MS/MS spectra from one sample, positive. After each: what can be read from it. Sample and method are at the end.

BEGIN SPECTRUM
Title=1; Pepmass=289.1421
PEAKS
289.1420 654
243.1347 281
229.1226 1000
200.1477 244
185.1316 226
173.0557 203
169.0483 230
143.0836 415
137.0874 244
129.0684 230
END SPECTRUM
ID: Composition C17H21O4+; not identified further. This scan alone may not settle the call. Retention 365 s.

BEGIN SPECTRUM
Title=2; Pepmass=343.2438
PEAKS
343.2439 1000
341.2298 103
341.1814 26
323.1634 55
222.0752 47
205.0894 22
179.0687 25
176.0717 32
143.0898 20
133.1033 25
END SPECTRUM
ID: Best ion formula, uncertain: C17H36NaO5+. This ion alone may not settle the call. Retention 368 s.

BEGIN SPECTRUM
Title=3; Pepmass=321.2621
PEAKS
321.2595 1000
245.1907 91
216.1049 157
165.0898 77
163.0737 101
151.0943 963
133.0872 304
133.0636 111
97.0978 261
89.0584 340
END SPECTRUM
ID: Best ion formula, uncertain: C17H37O5+. Retention 369 s.

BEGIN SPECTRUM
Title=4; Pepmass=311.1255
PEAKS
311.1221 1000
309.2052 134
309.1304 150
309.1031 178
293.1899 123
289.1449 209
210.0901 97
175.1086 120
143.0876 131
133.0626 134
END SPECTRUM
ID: Best ion formula, uncertain: C17H20NaO4+. This ion alone may not settle the call. Retention 372 s.

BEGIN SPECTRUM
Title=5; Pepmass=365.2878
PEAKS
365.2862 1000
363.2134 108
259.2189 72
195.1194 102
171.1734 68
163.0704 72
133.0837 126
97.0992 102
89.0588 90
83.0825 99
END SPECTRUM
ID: Best ion formula, uncertain: C19H41O6+. This scan alone may not settle the call. Retention 373 s.

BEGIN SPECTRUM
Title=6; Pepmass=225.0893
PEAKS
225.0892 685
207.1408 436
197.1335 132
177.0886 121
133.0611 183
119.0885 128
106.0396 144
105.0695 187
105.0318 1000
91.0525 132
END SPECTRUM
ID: Best ion formula, uncertain: C15H13O2+. This scan alone may not settle the call. Retention 372 s.

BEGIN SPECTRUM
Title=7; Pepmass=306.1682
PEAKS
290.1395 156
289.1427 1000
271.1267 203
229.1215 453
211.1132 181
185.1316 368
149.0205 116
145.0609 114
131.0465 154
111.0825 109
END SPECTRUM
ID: Best ion formula, uncertain: C17H24NO4+. Retention 370 s.

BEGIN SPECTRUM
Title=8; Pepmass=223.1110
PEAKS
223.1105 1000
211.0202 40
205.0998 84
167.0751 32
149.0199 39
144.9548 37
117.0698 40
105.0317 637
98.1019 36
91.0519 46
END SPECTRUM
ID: Best ion formula, uncertain: C16H15O+. This spectrum alone may not be enough to confirm it. Retention 367 s.

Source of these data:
Study organism: Sediment community
Acquired on: maXis
Method: maXis
Extract: ethyl acetate
Material: sediment extract
Project: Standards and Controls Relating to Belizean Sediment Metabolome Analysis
